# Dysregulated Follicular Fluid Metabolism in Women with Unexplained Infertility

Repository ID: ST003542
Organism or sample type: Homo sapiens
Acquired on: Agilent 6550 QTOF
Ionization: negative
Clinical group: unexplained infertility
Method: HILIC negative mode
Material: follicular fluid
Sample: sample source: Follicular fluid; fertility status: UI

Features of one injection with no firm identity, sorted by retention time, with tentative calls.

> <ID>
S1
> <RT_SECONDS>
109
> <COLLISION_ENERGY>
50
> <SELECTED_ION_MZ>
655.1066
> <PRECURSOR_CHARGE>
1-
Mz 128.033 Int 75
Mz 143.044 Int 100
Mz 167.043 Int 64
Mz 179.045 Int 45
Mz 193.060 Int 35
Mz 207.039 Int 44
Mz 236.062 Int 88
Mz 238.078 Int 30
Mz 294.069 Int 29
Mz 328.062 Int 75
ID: Small ions: 143.044 C5H7N2O3-, 128.033 C5H6NO3-.

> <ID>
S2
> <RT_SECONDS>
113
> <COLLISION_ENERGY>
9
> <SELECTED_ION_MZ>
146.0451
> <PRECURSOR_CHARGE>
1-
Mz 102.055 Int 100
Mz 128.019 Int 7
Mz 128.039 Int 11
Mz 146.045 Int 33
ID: Tentatively glutamic acid, NC(CCC(=O)O)C(=O)O or a related isomer (C5H9NO4, [M-H]-).
Candidates for C5H9NO4 [M-H]-, with the chance of each: 0.48 glutamic acid, NC(CCC(=O)O)C(=O)O; 0.10 threo-beta-Methylaspartic acid, CC(C(=O)O)C(N)C(=O)O; 0.09 3-Aminopentanedioic acid, NC(CC(=O)O)CC(=O)O; 0.33 other
Peak formulas, by exact mass: 102.055 C4H8NO2- (loss of CO2); 146.045 C5H8NO4- (precursor)

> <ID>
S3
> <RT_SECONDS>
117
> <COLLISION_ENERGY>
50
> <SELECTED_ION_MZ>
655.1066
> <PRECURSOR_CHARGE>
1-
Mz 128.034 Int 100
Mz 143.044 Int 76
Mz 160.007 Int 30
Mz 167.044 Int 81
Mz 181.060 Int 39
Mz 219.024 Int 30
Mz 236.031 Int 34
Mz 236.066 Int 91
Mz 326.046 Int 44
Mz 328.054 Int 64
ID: Small ions: 143.044 C5H7N2O3-, 128.034 C5H6NO3-.

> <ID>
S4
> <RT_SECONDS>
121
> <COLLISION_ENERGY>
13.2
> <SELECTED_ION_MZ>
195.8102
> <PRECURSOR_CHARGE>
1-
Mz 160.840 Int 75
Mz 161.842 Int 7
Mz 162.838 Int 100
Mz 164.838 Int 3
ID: Likely inorganic or metal-containing ion.

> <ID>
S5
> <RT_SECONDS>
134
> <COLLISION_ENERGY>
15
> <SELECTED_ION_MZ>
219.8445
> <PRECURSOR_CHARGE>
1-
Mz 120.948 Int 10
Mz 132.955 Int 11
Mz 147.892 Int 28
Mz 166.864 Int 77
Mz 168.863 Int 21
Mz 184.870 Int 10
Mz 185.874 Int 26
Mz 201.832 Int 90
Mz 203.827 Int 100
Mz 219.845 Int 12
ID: Likely inorganic or metal-containing ion.

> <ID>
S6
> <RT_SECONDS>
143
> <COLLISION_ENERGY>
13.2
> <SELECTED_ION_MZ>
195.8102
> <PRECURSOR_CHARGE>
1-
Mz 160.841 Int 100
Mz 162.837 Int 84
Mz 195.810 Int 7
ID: Likely inorganic or metal-containing ion.

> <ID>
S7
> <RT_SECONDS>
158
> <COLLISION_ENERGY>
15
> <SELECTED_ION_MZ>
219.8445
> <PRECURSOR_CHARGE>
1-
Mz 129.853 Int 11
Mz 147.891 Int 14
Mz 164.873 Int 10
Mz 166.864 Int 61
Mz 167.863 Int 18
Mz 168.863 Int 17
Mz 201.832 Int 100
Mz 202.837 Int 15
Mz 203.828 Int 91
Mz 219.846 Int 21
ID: Likely inorganic or metal-containing ion.

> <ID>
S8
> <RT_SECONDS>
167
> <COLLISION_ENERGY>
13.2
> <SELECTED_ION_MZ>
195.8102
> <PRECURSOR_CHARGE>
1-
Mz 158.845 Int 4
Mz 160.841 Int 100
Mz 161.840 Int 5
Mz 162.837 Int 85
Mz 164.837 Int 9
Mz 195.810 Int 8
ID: Likely inorganic or metal-containing ion.

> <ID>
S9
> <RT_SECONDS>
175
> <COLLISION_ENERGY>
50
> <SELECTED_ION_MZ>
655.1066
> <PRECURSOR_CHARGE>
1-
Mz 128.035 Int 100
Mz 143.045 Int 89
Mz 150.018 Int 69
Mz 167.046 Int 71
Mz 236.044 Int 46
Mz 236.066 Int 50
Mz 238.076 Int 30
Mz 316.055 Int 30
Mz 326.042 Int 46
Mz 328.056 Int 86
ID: Small ions: 143.045 C5H7N2O3-, 128.035 C5H6NO3-.

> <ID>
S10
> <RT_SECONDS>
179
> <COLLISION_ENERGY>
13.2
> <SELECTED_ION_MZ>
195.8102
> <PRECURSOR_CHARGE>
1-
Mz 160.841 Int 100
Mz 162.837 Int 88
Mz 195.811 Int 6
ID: Likely inorganic or metal-containing ion.

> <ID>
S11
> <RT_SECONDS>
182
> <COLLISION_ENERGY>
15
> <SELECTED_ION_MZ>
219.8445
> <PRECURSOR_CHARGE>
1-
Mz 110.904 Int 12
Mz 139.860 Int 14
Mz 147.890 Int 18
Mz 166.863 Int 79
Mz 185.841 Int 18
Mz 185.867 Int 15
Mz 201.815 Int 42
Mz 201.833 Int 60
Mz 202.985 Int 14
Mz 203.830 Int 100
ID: Likely inorganic or metal-containing ion. This scan alone may not settle the call.

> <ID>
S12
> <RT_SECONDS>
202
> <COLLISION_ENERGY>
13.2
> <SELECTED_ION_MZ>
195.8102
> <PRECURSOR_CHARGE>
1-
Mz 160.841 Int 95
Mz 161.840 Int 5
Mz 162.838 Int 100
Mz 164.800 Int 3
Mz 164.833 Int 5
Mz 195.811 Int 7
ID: Likely inorganic or metal-containing ion.

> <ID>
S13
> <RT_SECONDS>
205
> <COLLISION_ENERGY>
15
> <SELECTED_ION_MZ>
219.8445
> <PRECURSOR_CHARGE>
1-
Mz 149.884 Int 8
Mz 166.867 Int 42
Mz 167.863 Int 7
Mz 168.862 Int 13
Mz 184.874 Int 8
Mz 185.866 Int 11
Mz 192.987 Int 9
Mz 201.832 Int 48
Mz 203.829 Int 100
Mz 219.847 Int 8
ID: Likely inorganic or metal-containing ion.

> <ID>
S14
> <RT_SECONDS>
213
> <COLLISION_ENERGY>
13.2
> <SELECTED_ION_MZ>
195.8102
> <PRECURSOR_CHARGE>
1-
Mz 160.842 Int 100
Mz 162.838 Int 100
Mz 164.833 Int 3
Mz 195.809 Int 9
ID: Likely inorganic or metal-containing ion.

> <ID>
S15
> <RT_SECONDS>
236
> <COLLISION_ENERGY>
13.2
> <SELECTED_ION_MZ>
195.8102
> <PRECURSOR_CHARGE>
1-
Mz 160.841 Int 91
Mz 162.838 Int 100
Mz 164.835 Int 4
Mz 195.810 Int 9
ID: Likely inorganic or metal-containing ion.

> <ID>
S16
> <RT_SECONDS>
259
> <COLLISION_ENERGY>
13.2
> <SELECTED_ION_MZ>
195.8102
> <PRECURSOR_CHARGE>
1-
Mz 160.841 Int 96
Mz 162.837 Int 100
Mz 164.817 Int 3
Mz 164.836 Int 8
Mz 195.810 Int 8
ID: Likely inorganic or metal-containing ion.

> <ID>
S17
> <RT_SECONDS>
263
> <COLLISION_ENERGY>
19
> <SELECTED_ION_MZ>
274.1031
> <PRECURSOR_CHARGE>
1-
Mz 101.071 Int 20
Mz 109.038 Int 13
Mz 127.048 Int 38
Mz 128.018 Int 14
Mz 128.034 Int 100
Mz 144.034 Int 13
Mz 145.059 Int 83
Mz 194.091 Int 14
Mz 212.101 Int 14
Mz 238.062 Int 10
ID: Composition C10H16N3O6-; not identified further.

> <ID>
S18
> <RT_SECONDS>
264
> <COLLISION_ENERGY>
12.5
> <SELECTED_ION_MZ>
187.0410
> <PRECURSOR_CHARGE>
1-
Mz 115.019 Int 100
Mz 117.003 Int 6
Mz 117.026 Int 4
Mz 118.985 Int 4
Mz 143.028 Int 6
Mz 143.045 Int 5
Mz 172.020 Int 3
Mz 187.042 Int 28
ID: Tentative formulas, best first: C8H11O3S-, score 0.18.

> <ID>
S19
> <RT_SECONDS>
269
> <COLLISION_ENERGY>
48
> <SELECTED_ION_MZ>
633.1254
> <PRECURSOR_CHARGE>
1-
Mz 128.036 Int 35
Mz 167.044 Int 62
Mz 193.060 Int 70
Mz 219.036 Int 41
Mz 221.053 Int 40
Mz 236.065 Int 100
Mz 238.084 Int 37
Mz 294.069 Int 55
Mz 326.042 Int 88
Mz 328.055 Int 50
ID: No confident match or formula.

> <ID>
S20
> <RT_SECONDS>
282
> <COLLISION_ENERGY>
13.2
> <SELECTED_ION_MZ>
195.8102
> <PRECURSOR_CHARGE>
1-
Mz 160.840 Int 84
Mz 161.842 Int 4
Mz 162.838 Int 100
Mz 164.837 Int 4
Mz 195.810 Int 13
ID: Likely inorganic or metal-containing ion.

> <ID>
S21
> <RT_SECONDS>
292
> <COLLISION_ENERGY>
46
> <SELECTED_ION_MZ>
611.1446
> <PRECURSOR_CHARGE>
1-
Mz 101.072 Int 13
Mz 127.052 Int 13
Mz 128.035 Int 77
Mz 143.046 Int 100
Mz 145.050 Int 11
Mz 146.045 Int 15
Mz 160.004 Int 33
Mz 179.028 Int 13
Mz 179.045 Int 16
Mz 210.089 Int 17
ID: Small ions: 128.035 C5H6NO3-, 101.072 C4H9N2O-.

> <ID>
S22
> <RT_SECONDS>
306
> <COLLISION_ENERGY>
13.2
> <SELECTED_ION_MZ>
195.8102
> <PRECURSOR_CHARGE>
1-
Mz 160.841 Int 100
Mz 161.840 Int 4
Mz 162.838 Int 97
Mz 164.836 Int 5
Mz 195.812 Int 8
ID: Likely inorganic or metal-containing ion.

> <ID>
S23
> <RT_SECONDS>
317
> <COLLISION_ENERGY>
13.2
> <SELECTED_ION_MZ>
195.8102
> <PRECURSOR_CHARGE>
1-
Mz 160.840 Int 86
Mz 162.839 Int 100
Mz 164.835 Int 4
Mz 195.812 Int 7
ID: Likely inorganic or metal-containing ion.

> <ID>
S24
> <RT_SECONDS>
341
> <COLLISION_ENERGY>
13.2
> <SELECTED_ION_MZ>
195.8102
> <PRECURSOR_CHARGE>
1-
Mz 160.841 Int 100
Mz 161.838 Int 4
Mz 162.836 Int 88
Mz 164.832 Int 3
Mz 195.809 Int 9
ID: Likely inorganic or metal-containing ion.

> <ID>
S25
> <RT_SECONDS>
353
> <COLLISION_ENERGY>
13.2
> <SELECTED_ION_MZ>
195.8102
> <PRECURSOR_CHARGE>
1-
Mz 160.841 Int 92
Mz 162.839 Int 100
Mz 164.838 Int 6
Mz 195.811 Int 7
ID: Likely inorganic or metal-containing ion.

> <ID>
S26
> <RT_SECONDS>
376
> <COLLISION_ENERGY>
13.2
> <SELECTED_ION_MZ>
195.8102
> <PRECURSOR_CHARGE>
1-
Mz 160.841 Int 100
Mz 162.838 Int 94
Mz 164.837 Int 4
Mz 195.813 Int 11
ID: Likely inorganic or metal-containing ion.

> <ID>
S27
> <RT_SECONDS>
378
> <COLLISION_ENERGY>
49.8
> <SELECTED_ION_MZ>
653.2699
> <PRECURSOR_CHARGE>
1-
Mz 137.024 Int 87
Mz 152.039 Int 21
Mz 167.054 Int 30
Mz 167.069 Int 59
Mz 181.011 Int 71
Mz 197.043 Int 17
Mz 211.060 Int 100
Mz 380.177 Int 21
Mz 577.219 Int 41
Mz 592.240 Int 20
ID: Ion formula probably C34H41N2O11-.
Peak formulas, by exact mass: 137.024 C7H5O3-; 167.069 C9H11O3-; 197.043 C9H9O5-; 211.060 C10H11O5-; 592.240 C32H36N2O9-•

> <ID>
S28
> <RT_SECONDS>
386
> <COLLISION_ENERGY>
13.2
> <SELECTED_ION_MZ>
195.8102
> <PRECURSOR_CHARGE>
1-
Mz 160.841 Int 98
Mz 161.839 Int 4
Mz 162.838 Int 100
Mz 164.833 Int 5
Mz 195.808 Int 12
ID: Likely inorganic or metal-containing ion.

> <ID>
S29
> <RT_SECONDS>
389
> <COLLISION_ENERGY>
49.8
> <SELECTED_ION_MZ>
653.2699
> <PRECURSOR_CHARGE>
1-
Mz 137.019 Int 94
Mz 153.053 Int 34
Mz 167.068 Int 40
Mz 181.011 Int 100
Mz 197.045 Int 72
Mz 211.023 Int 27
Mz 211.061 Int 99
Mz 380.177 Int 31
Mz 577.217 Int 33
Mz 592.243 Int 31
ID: Ion formula probably C34H41N2O11-.
Peak formulas, by exact mass: 137.019 C2H5N2O5-; 197.045 C9H9O5-; 211.023 C9H7O6-; 211.061 C13H9NO2-•; 577.217 C31H33N2O9- (loss of C3H8O2)

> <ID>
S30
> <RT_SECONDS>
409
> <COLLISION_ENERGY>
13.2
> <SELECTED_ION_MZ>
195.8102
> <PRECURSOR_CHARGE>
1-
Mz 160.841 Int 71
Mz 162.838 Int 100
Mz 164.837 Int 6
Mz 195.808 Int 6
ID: Likely inorganic or metal-containing ion.

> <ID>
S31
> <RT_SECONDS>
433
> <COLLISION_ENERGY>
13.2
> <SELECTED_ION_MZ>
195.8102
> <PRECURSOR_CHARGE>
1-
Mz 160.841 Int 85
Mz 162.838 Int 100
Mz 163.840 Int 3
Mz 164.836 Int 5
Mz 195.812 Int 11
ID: Likely inorganic or metal-containing ion.

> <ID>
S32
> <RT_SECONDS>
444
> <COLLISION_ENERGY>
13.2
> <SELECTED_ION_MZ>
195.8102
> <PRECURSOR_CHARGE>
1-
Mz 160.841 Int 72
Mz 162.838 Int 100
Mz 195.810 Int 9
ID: Likely inorganic or metal-containing ion.

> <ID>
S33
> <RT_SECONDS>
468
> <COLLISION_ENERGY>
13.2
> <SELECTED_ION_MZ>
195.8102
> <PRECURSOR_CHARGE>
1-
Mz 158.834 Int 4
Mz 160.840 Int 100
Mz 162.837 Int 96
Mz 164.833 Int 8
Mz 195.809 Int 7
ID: Likely inorganic or metal-containing ion.

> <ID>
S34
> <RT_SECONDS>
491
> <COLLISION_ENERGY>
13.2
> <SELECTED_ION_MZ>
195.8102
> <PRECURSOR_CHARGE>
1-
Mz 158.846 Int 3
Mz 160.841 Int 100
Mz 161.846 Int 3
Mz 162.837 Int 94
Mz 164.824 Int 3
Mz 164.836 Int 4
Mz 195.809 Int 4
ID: Likely inorganic or metal-containing ion.
